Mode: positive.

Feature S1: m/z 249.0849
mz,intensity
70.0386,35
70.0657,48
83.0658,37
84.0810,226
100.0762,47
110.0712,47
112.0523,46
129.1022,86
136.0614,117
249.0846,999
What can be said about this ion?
Tentatively PyroGlu-Pro, O=C1CCC(C(=O)N2CCCC2C(=O)O)N1 or a related isomer (C10H14N2O4, [M+Na]+). This ion alone may not settle the call. Retention 0.5 min.

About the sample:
Source: Pseudomonas psychrophila
Mass spectrometer: Q Exactive
Preparation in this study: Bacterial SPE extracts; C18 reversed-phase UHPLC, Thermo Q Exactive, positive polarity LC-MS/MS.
Method: C18 RP, positive, Q Exactive
Data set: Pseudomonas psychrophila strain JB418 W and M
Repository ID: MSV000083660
